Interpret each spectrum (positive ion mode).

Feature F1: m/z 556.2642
476.3075 11
459.2809 48 C20H43O11+
415.2546 2
371.2281 2
327.2024 2
309.1911 1
283.1756 2
265.1650 1
239.1495 1
221.1387 5 C10H21O5+
177.1125 23 C8H17O4+
175.0968 2
133.0862 72
131.0706 3
117.0911 1
107.0705 1
89.0599 100 C4H9O2+
87.0443 7 C4H7O2+
Result: Tentatively O=S(=O)(O)OCCOCCOCCOCCOCCOCCOCCOCCOCCOCCO (C20H42O14S, [M+NH4]+). Likely class: Organic sulfuric acids and derivatives. Confidence 0.65. Retention 3.6 min.
Structure candidates for C20H42O14S [M+NH4]+, most likely first: O=S(=O)(O)OCCOCCOCCOCCOCCOCCOCCOCCOCCOCCO: 65% | none of these: 35%

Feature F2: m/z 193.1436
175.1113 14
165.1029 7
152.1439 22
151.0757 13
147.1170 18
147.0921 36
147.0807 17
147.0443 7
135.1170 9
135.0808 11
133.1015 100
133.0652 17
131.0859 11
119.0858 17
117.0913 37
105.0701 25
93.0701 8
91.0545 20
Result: Likely formula C9H20O4 ([M+H]+, ion C9H21O4+). Retention 3.6 min.

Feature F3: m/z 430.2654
430.2666 12 C18H40NO10+ (precursor)
385.2078 35 C16H33O10+
367.1965 4
339.2022 5 C15H31O8+
235.1183 9 C10H19O6+
207.1233 5 C9H19O5+
191.0917 9 C8H15O5+
177.1125 23 C8H17O4+
175.0969 9 C8H15O4+
163.0968 6 C7H15O4+
147.0654 15 C6H11O4+
133.0862 61
131.0706 20 C6H11O3+
113.0599 6 C6H9O2+
103.0755 4 C5H11O2+
103.0392 100 C4H7O3+
89.0599 71 C4H9O2+
87.0443 70 C4H7O2+
Result: Tentatively CCOC(=O)COCCOCCOCCOCCOCCOCCOCCO (C18H36O10, [M+NH4]+). Likely class: Carboxylic acids and derivatives. Confidence 0.59. Retention 3.6 min.
Structure candidates for C18H36O10 [M+NH4]+, most likely first: CCOC(=O)COCCOCCOCCOCCOCCOCCOCCO: 59% | COC(=O)CCOCCOCCOCCOCCOCCOCCOCCO: 5% | none of these: 36%

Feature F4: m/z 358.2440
341.1805 14
263.1496 10 C12H23O6+
207.1230 13
191.0918 13 C8H15O5+
175.0972 29 C8H15O4+
158.1179 13 C8H16NO2+
147.0654 28 C6H11O4+
133.0861 54
131.0704 20 C6H11O3+
129.0548 17 C6H9O3+
128.0789 12
127.0755 20 C7H11O2+
103.0391 100 C4H7O3+
101.0599 13 C5H9O2+
89.0599 77 C4H9O2+
87.0443 98 C4H7O2+
84.0527 17
83.0494 41 C5H7O+
Result: Ion formula probably C15H36NO8+. Confidence 0.61. Retention 3.2 min.

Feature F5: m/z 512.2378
432.2812 10
415.2547 65 C18H39O10+ (piece *OCCOCCOCCOCCOCCOCCOCCOCCOCCO)
371.2283 3
327.2021 3
309.1909 1
283.1756 3
239.1495 2
221.1387 4 C10H21O5+ (piece *CCOCCOCCOCCOCCO)
177.1125 23 C8H17O4+ (piece *CCOCCOCCOCCO)
175.0969 1
133.0861 77
131.0705 2
107.0705 2
89.0599 100 C4H9O2+ (piece *CCOCCO)
87.0443 5 C4H7O2+
Result: Likely O=S(=O)(O)OCCOCCOCCOCCOCCOCCOCCOCCOCCO (C18H38O13S, [M+NH4]+). Likely class: Organic sulfuric acids and derivatives. Confidence 0.72. Retention 3.3 min.
Structure candidates for C18H38O13S [M+NH4]+, most likely first: O=S(=O)(O)OCCOCCOCCOCCOCCOCCOCCOCCOCCO: 72% | none of these: 28%

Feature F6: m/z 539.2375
459.2808 12 C20H43O11+
415.2543 2
371.2274 1
327.2021 1
283.1758 2
239.1499 1
221.1387 3
177.1124 20 C8H17O4+
175.0968 2
133.0862 69
131.0706 3
124.9906 1
107.0705 2
89.0599 100 C4H9O2+
87.0443 8 C4H7O2+
Result: Tentatively O=S(=O)(O)OCCOCCOCCOCCOCCOCCOCCOCCOCCOCCO (C20H42O14S, [M+H]+). Likely class: Organic sulfuric acids and derivatives. Confidence 0.63. Retention 3.6 min.
Structure candidates for C20H42O14S [M+H]+, most likely first: O=S(=O)(O)OCCOCCOCCOCCOCCOCCOCCOCCOCCOCCO: 63% | none of these: 37%

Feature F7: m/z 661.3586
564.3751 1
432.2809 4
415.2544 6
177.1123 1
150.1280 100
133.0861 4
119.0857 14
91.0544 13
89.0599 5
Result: Low-mass fragments fit 150.1280 C10H16N+, 119.0857 C9H11+, 91.0544 C7H7+. Retention 3.5 min.

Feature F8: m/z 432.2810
415.2549 15 C18H39O10+
371.2282 2
327.2018 2
283.1756 2
239.1496 2
221.1388 3
177.1125 18 C8H17O4+ (piece *CCOCCOCCOCCO)
175.0969 2
175.0757 1
150.1281 2
133.0862 67
131.0705 3
107.0705 3
89.0599 100 C4H9O2+ (piece *CCOCCO)
87.0443 9 C4H7O2+
Result: Likely Nonaethylene glycol, OCCOCCOCCOCCOCCOCCOCCOCCOCCO (C18H38O10, [M+NH4]+). Likely class: Organooxygen compounds. Confidence 0.72. Retention 3.3 min.
Structure candidates for C18H38O10 [M+NH4]+, most likely first: Nonaethylene glycol, OCCOCCOCCOCCOCCOCCOCCOCCOCCO: 72% | none of these: 28%

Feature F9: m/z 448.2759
395.2280 4 C18H35O9+
283.1759 1
219.1231 6 C10H19O5+
201.1121 2
177.1126 4
175.0970 5 C8H15O4+
157.0865 3
139.0758 1
133.0862 11
131.0706 15 C6H11O3+
117.0912 2
113.0599 14 C6H9O2+
97.0650 2
95.0493 5 C6H7O+
89.0599 22 C4H9O2+
87.0443 100 C4H7O2+
Result: Ion formula probably C18H42NO11+. Confidence 0.66. Retention 3.6 min.

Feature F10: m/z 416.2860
416.2859 11 C18H42NO9+ (precursor)
371.2283 51 C16H35O9+
327.2016 4 C14H31O8+
283.1757 6 C12H27O7+
239.1498 2
221.1388 4 C10H21O5+
195.1234 1
177.1124 30 C8H17O4+
175.0975 1
150.1280 8 C10H16N+
133.0861 86
131.0705 2
119.0858 2
107.0704 2
99.0442 2
91.0544 2
89.0599 100 C4H9O2+
87.0443 4
Result: Likely formula C18H38O9 ([M+NH4]+, ion C18H42NO9+). Likely class: Organooxygen compounds. Confidence 0.84. Retention 3.6 min.
Structure candidates for C18H38O9 [M+NH4]+, most likely first: 3,6,9,12,15,18,21,24-octaoxahexacosan-1-ol, CCOCCOCCOCCOCCOCCOCCOCCOCCO: 41% | none of these: 59%

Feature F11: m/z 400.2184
400.2184 21 C16H34NO10+ (precursor)
355.1606 13 C14H27O10+
309.1554 19 C13H25O8+
279.1444 32 C12H23O7+
235.1182 13 C10H19O6+
191.0916 13 C8H15O5+
158.1181 7 C8H16NO2+
150.1280 32 C10H16N+
147.0654 21 C6H11O4+
133.0861 9
131.0707 7 C6H11O3+
119.0858 9 C9H11+
103.0755 10 C5H11O2+
103.0392 100 C4H7O3+
99.0443 6 C5H7O2+
91.0544 9 C7H7+
89.0599 13 C4H9O2+
87.0443 25 C4H7O2+
Result: Ion formula probably C16H34NO10+. Likely class: Carboxylic acids and derivatives. Confidence 0.83. Retention 3.5 min.

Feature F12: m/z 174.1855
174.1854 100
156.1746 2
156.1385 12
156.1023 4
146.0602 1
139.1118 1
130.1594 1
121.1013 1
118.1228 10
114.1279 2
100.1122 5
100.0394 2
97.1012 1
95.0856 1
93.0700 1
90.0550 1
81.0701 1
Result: Likely formula C10H23NO ([M+H]+, ion C10H24NO+). Retention 3.3 min.

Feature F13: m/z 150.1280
150.1274 10 C10H16N+ (precursor)
119.0853 30 C9H11+
91.0540 100 C7H7+
Result: The ion is C10H16N+. Likely class: Benzene and substituted derivatives. Confidence 1.00. Retention 3.4 min.

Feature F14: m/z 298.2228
280.1201 11
253.1652 91 C11H25O6+
234.1115 9
213.1606 12
195.1234 24 C8H19O5+
187.0969 8
177.1122 12
147.1020 26 C7H15O3+
147.0655 17 C6H11O4+
133.0862 46
131.0705 11 C6H11O3+
129.0549 12 C6H9O3+
121.0863 8 C5H13O3+
103.0756 69 C5H11O2+
103.0392 100 C4H7O3+
97.0650 11 C6H9O+
89.0599 61 C4H9O2+
87.0444 14 C4H7O2+
Result: Likely formula C13H28O6 ([M+NH4]+, ion C13H32NO6+). Confidence 0.77. Retention 3.3 min.

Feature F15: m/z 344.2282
327.2016 28 C14H31O8+
283.1753 3
239.1491 3
221.1385 2
195.1226 1
177.1122 16 C8H17O4+
133.0860 70
131.0703 1
107.0704 2
89.0598 100 C4H9O2+
87.0442 3
Result: Tentatively heptaethylene glycol, OCCOCCOCCOCCOCCOCCOCCO (C14H30O8, [M+NH4]+). Likely class: Organooxygen compounds. Confidence 0.56. Retention 3.2 min.
Structure candidates for C14H30O8 [M+NH4]+, most likely first: heptaethylene glycol, OCCOCCOCCOCCOCCOCCOCCO: 56% | none of these: 44%

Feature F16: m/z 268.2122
250.1747 11
250.1087 9
223.1547 14 C10H23O5+
222.1120 6
152.1001 15
151.0967 16 C6H15O4+
137.0600 22
135.0653 8 C5H11O4+
134.0895 52
133.0862 66
117.0911 8 C6H13O2+
117.0548 28 C5H9O3+
100.0839 27
99.0806 29 C6H11O+
90.0632 42
89.0599 100 C4H9O2+
87.0443 13 C4H7O2+
81.0702 7 C6H9+
Result: Likely formula C12H26O5 ([M+NH4]+, ion C12H30NO5+). Likely class: Organooxygen compounds. This scan alone may not settle the call. Confidence 0.89. Retention 3.5 min.

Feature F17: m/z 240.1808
223.1544 85 C10H23O5+
205.1435 4
194.0494 3
179.1281 3
178.1228 6
177.1124 4 C8H17O4+
165.1126 4
161.1175 4 C8H17O3+
160.1123 2
147.1018 86 C7H15O3+
135.1017 2
134.0966 2
133.0862 26
121.0861 2
117.0912 52 C6H13O2+
103.0755 100 C5H11O2+
89.0599 55 C4H9O2+
87.0443 3
Result: Tentatively Tetraglyme, COCCOCCOCCOCCOC (C10H22O5, [M+NH4]+). Likely class: Organooxygen compounds. Confidence 0.64. Retention 3.5 min.
Structure candidates for C10H22O5 [M+NH4]+, most likely first: Tetraglyme, COCCOCCOCCOCCOC: 64% | 2-[2-[2-(3-methoxypropoxy)ethoxy]ethoxy]ethanol, COCCCOCCOCCOCCO: 5% | OCCCOCCCOCCOCCO (in silico): 3% | none of these: 28%

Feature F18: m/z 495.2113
415.2546 19 C18H39O10+
371.2287 3
327.2021 2
283.1758 2
239.1495 2
221.1389 3
177.1125 21 C8H17O4+
175.0972 1
133.0862 73
131.0705 2
124.9906 1
107.0705 2
89.0599 100 C4H9O2+
87.0443 5 C4H7O2+
Result: Tentatively O=S(=O)(O)OCCOCCOCCOCCOCCOCCOCCOCCOCCO (C18H38O13S, [M+H]+). Likely class: Organic sulfuric acids and derivatives. Confidence 0.52. Retention 3.4 min.
Structure candidates for C18H38O13S [M+H]+, most likely first: O=S(=O)(O)OCCOCCOCCOCCOCCOCCOCCOCCOCCO: 52% | none of these: 48%

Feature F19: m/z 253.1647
253.1619 14 C11H25O6+ (precursor)
235.1462 2
235.1078 2
235.0826 7
217.1210 2
209.1386 2
189.0909 2
181.0722 24
177.1128 4
161.0964 2
147.1018 16 C7H15O3+ (piece *CCOCCOCCOC)
138.0663 3
133.0861 32
107.0704 2
103.0755 100 C5H11O2+ (piece *CCOCCOC)
89.0598 75 C4H9O2+
87.0443 2
81.0700 2
Result: Likely 2,5,8,11,14-Pentaoxahexadecan-16-ol, COCCOCCOCCOCCOCCO (C11H24O6, [M+H]+). Likely class: Organooxygen compounds. Confidence 0.82. Retention 3.2 min.
Structure candidates for C11H24O6 [M+H]+, most likely first: 2,5,8,11,14-Pentaoxahexadecan-16-ol, COCCOCCOCCOCCOCCO: 82% | none of these: 18%

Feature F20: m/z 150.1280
150.1273 12 C10H16N+ (precursor)
119.0852 31 C9H11+
91.0540 100 C7H7+
Result: The ion is C10H16N+. Likely class: Benzene and substituted derivatives. Confidence 1.00. Retention 3.5 min.

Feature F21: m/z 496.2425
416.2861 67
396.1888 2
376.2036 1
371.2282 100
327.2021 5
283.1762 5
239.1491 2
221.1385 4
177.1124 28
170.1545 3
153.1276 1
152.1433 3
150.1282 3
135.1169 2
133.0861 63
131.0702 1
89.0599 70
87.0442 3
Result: Neutral losses: SO3 to 416.2861. Low-mass fragments fit 89.0599 C4H9O2+. Retention 3.2 min.

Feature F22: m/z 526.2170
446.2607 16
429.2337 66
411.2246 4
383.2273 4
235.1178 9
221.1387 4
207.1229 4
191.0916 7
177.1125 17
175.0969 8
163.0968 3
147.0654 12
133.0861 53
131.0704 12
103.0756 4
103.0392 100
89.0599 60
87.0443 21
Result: Neutral losses: SO3 to 446.2607. Low-mass fragments fit 147.0654 C6H11O4+, 131.0704 C6H11O3+, 103.0392 C4H7O3+, 89.0599 C4H9O2+, 87.0443 C4H7O2+. Candidate ion formulas, none certain: C18H40NO14S+ 0.18. Retention 3.6 min.

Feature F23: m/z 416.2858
416.2854 12 C18H42NO9+ (precursor)
371.2282 54 C16H35O9+
327.2016 4 C14H31O8+
283.1754 7 C12H27O7+
221.1381 5 C10H21O5+
177.1123 35 C8H17O4+
150.1280 13 C10H16N+
147.0918 5
147.0654 4 C6H11O4+
133.0861 88
131.0704 5 C6H11O3+
119.0857 4
107.0704 4
103.0391 40 C4H7O3+
99.0441 4
91.0546 3
89.0598 100 C4H9O2+
87.0442 9 C4H7O2+
Result: Likely formula C18H38O9 ([M+NH4]+, ion C18H42NO9+). Likely class: Organooxygen compounds. Confidence 0.82. Retention 3.2 min.
Structure candidates for C18H38O9 [M+NH4]+, most likely first: 3,6,9,12,15,18,21,24-octaoxahexacosan-1-ol, CCOCCOCCOCCOCCOCCOCCOCCOCCO: 41% | none of these: 59%

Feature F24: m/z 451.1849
371.2280 30 C16H35O9+
327.2017 3
283.1754 4
239.1491 2
221.1385 3
177.1123 24 C8H17O4+
133.0860 74
131.0704 2
124.9905 1
107.0704 2
89.0598 100 C4H9O2+
87.0442 4
Result: Tentatively O=S(=O)(O)OCCOCCOCCOCCOCCOCCOCCOCCO (C16H34O12S, [M+H]+). Likely class: Organic sulfuric acids and derivatives. Confidence 0.52. Retention 3.2 min.
Structure candidates for C16H34O12S [M+H]+, most likely first: O=S(=O)(O)OCCOCCOCCOCCOCCOCCOCCOCCO: 52% | none of these: 48%

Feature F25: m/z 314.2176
297.1914 41 C13H29O7+
268.2025 1
253.1653 3
209.1389 3
177.1125 11
147.1019 28 C7H15O3+ (piece *CCOCCOCCOC)
133.0862 44
110.0716 1
107.0706 2
103.0756 100 C5H11O2+ (piece *CCOCCOC)
89.0599 68 C4H9O2+
87.0443 2
Result: Likely hexaethylene glycol monomethyl ether, COCCOCCOCCOCCOCCOCCO (C13H28O7, [M+NH4]+). Likely class: Organooxygen compounds. Confidence 0.80. Retention 3.6 min.
Structure candidates for C13H28O7 [M+NH4]+, most likely first: hexaethylene glycol monomethyl ether, COCCOCCOCCOCCOCCOCCO: 80% | none of these: 20%

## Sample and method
Source given for the study: environmental samples
Instrument: Q Exactive
Preparation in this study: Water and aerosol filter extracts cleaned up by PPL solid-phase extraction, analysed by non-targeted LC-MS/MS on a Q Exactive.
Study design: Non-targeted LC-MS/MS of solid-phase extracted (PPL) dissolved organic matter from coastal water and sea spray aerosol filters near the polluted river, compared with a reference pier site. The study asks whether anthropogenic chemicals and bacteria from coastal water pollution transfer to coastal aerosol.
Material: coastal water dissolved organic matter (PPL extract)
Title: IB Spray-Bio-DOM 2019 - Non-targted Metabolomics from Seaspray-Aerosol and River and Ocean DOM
